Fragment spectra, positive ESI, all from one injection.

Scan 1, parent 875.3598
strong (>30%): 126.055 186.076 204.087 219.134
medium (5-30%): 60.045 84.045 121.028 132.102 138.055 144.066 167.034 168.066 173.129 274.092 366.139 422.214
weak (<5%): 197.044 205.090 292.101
Tentative composition C34H59N4O22+. RT = 38 s.
Assigned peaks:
60.045 = C2H6NO+
84.045 = C4H6NO+
121.028 = C7H5O2+
126.055 = C6H8NO2+
132.102 = C6H14NO2+
138.055 = C7H8NO2+
144.066 = C6H10NO3+
167.034 = C8H7O4+
168.066 = C8H10NO3+
173.129 = C8H17N2O2+
186.076 = C8H12NO4+
197.044 = C9H9O5+
204.087 = C8H14NO5+
219.134 = C9H19N2O4+
274.092 = C11H16NO7+
366.139 = C14H24NO10+

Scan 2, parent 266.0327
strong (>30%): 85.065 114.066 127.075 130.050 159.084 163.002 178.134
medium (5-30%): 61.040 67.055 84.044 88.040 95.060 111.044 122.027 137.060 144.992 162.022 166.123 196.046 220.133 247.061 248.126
Tentative composition C8H12NO7S+. RT = 39 s.
Assigned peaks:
67.055 = C5H7+
84.044 = C4H6NO+
85.065 = C5H9O+
88.040 = C3H6NO2+
111.044 = C6H7O2+
122.027 = C3H8NO2S+
127.075 = C7H11O2+
130.050 = C5H8NO3+
137.060 = C8H9O2+
162.022 = C5H8NO3S+
196.046 = C5H10NO7+ loss of C3H2S

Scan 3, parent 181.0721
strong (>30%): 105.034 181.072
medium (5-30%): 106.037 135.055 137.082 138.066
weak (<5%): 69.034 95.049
Ion formula C7H9N4O2+; adduct and structure open. RT = 39 s

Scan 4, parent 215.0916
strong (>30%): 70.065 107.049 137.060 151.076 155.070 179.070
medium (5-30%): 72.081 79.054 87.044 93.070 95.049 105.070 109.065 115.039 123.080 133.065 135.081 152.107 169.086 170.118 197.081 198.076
Precursor loses H2O to 197.081, 2 H2O to 179.070, C2H4O2 to 155.070, CH2O2 + H2O to 151.076. Small ions: 155.070 C8H11O3+, 152.107 C9H14NO+, 135.081 C9H11O+, 115.039 C5H7O3+, 109.065 C7H9O+, 105.070 C8H9+, 93.070 C7H9+, 87.044 C4H7O2+, 79.054 C6H7+, 72.081 C4H10N+, 70.065 C4H8N+. Commonly read as 70.065 (proline immonium), though other structures fit. RT = 39 s

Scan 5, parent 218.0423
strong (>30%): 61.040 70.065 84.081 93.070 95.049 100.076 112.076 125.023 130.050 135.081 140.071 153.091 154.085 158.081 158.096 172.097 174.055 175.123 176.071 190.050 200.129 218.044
Tentative composition C9H9NNaO4+. Another ion of the same compound would help confirm this. Some main peaks are unassigned, so the spectrum may be mixed. RT = 39 s

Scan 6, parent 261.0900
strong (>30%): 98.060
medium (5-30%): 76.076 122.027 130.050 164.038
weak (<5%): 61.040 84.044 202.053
Ion C10H17N2O4S+, likely [M+H]+ of C10H16N2O4S; structure open. RT = 40 s.
Assigned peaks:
76.076 = C3H10NO+
84.044 = C4H6NO+
98.060 = C5H8NO+
122.027 = C3H8NO2S+
130.050 = C5H8NO3+
164.038 = C5H10NO3S+ loss of C5H7NO
202.053 = C8H12NO3S+ loss of C2H5NO

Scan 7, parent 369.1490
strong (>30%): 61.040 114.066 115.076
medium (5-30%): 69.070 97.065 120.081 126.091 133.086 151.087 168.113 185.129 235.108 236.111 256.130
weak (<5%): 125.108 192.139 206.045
Small ions: 168.113 C8H14N3O+, 151.087 C8H11N2O+, 133.086 C6H13O3+, 126.091 C7H12NO+, 120.081 C8H10N+, 115.076 C6H11O2+, 97.065 C6H9O+, 69.070 C5H9+. Commonly read as 133.086 (polyethylene glycol unit), 120.081 (phenylalanine immonium), though other structures fit. RT = 40 s

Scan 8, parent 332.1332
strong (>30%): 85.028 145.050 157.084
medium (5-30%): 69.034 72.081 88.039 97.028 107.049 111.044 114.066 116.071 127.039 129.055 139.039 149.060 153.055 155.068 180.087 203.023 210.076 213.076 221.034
Tentatively O=C(O)Cc1ccc(OC2OC(CO)C(O)C(O)C2O)cc1 or a related isomer (C14H18O8, [M+NH4]+). RT = 40 s.
Structure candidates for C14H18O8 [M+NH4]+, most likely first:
O=C(O)Cc1ccc(OC2OC(CO)C(O)C(O)C2O)cc1, p=0.10
something else, p=0.90
Assigned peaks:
69.034 = C4H5O+
85.028 = C4H5O2+
97.028 = C5H5O2+
107.049 = C7H7O+
111.044 = C6H7O2+
127.039 = C6H7O3+
129.055 = C6H9O3+
139.039 = C7H7O3+
145.050 = C6H9O4+
149.060 = C9H9O2+
153.055 = C8H9O3+
180.087 = C6H14NO5+
210.076 = C10H12NO4+
213.076 = C10H13O5+

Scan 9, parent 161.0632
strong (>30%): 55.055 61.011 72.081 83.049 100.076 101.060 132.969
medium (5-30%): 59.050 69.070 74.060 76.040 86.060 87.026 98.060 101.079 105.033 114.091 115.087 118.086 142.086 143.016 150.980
Ion formula C7H13O2S+; adduct and structure open. Another ion of the same compound would help confirm this. RT = 40 s

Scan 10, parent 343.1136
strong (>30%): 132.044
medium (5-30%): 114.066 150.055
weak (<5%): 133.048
Ion C14H19N2O8+, likely [M+NH4]+ of C14H15NO8; structure open. Likely class: Organooxygen compounds. RT = 42 s.
Structure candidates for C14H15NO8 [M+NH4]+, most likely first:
O=C1Nc2ccccc2C1OC1OC(C(=O)O)C(O)C(O)C1O (in silico), p=0.15
something else, p=0.85
Assigned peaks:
132.044 = C8H6NO+
150.055 = C8H8NO2+

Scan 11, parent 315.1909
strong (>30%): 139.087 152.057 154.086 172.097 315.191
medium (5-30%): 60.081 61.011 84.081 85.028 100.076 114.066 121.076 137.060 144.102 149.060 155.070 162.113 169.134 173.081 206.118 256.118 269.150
Tentative composition C15H27N2O5+. Another ion of the same compound would help confirm this. RT = 42 s.
Assigned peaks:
60.081 = C3H10N+
84.081 = C5H10N+
85.028 = C4H5O2+
100.076 = C5H10NO+
121.076 = C7H9N2+
137.060 = C8H9O2+
139.087 = C7H11N2O+
144.102 = C7H14NO2+
149.060 = C9H9O2+
154.086 = C8H12NO2+
155.070 = C8H11O3+
162.113 = C7H16NO3+
169.134 = C9H17N2O+
172.097 = C8H14NO3+
173.081 = C8H13O4+
206.118 = C12H16NO2+
256.118 = C12H18NO5+ loss of C3H9N
269.150 = C13H21N2O4+ loss of C2H6O
315.191 = precursor

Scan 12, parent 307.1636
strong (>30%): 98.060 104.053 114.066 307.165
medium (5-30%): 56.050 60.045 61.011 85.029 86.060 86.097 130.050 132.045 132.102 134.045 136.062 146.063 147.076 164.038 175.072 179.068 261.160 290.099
Tentative composition C16H23N2O4+. This scan alone may not settle the call. RT = 43 s.
Assigned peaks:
56.050 = C3H6N+
60.045 = C2H6NO+
85.029 = C4H5O2+
86.060 = C4H8NO+
86.097 = C5H12N+
98.060 = C5H8NO+
130.050 = C5H8NO3+
132.045 = C8H6NO+
132.102 = C6H14NO2+
134.045 = C4H8NO4+
147.076 = C5H11N2O3+
175.072 = C6H11N2O4+
261.160 = C15H21N2O2+ loss of CH2O2
307.165 = precursor

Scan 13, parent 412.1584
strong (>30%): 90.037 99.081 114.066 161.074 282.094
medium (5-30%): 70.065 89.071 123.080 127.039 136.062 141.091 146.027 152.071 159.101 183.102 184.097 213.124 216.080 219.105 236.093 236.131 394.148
Precursor loses H2O to 394.148. Small ions: 152.071 C8H10NO2+, 141.091 C8H13O2+, 99.081 C6H11O+, 89.071 C3H9N2O+, 70.065 C4H8N+. RT = 43 s

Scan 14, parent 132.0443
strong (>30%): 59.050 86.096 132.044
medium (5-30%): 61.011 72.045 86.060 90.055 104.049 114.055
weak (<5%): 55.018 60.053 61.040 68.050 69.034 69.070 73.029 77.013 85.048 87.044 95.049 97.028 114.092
Ion formula C8H6NO+; adduct and structure open. Another ion of the same compound would help confirm this. RT = 44 s

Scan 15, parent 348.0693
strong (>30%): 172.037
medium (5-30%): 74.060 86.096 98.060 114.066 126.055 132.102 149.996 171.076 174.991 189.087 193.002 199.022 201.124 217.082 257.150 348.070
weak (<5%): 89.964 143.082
Ion C14H15NNaO8+, likely [M+Na]+ of C14H15NO8; structure open. This scan alone may not settle the call. RT = 44 s.
Assigned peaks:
74.060 = C3H8NO+
98.060 = C5H8NO+
126.055 = C6H8NO2+
172.037 = C8H7NNaO2+
199.022 = C6H8NaO6+
348.070 = precursor

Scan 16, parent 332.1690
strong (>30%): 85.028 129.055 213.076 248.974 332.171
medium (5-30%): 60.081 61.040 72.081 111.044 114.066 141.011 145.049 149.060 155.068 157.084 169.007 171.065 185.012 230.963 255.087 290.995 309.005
Ion C15H26NO7+, likely [M+H]+ of C15H25NO7; structure open. RT = 44 s.
Assigned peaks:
60.081 = C3H10N+
72.081 = C4H10N+
85.028 = C4H5O2+
111.044 = C6H7O2+
129.055 = C6H9O3+
145.049 = C6H9O4+
149.060 = C9H9O2+
171.065 = C8H11O4+
213.076 = C10H13O5+
255.087 = C12H15O6+ loss of C3H11NO
332.171 = precursor

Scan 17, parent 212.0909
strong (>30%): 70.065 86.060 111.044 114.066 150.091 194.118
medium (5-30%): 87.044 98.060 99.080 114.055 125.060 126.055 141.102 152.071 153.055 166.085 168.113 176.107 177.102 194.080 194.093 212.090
Tentative composition C10H14NO4+. RT = 45 s.
Assigned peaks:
70.065 = C4H8N+
86.060 = C4H8NO+
87.044 = C4H7O2+
98.060 = C5H8NO+
99.080 = C6H11O+
111.044 = C6H7O2+
114.055 = C5H8NO2+ loss of C5H6O2
125.060 = C7H9O2+ loss of C3H5NO2
126.055 = C6H8NO2+ loss of C4H6O2
150.091 = C9H12NO+ loss of CH2O3
152.071 = C8H10NO2+ loss of C2H4O2
153.055 = C8H9O3+ loss of C2H5NO
166.085 = C9H12NO2+ loss of CH2O2
212.090 = precursor

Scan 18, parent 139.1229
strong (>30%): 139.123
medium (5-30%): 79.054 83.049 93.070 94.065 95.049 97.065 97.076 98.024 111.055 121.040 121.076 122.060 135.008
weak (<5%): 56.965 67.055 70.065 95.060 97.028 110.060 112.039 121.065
Tentative composition C8H15N2+. The call may need more than this one scan. RT = 45 s

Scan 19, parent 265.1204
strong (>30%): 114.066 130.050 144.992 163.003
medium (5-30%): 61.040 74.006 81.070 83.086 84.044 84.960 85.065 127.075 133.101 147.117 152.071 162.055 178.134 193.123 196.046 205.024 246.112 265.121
Small ions: 152.071 C8H10NO2+, 147.117 C11H15+, 133.101 C10H13+, 130.050 C5H8NO3+, 85.065 C5H9O+, 84.044 C4H6NO+, 83.086 C6H11+, 81.070 C6H9+. Commonly read as 84.044 (glutamate or glutamine fragment), though other structures fit. RT = 45 s

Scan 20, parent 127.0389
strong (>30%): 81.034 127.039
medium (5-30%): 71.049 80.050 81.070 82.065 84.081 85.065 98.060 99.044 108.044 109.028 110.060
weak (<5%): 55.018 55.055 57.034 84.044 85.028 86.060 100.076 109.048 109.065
Precursor loses H2O to 109.028, CO to 99.044, CH2O2 to 81.034. Small ions: 85.028 C4H5O2+, 81.034 C5H5O+, 71.049 C4H7O+, 57.034 C3H5O+, 55.055 C4H7+, 55.018 C3H3O+. RT = 45 s

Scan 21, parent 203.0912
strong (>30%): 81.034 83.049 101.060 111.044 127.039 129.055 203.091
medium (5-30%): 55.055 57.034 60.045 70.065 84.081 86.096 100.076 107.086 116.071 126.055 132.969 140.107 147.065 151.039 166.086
Precursor loses C6H10O4 to 57.034. Small ions: 140.107 C8H14NO+, 127.039 C6H7O3+, 111.044 C6H7O2+, 101.060 C5H9O2+, 100.076 C5H10NO+, 84.081 C5H10N+, 83.049 C5H7O+, 81.034 C5H5O+, 70.065 C4H8N+, 60.045 C2H6NO+, 57.034 C3H5O+, 55.055 C4H7+. Commonly read as 70.065 (proline immonium), though other structures fit. RT = 46 s

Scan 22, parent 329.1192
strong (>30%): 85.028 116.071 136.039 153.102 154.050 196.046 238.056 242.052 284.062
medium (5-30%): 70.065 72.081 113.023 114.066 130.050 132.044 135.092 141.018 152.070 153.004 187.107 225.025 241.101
Precursor loses C2H7N to 284.062, C3H9NO2 to 238.056. Small ions: 130.050 C5H8NO3+, 116.071 C5H10NO2+, 113.023 C5H5O3+, 85.028 C4H5O2+, 72.081 C4H10N+, 70.065 C4H8N+. Commonly read as 70.065 (proline immonium), though other structures fit. RT = 46 s

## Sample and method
Species: Homo sapiens
Acquired on: Q Exactive
Study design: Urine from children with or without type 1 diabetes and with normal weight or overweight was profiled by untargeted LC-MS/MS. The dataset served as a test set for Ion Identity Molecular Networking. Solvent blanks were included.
Method: C18 RP-UHPLC, positive mode, Q Exactive
Material: urine
Data set: IIN - Seed Urine Data
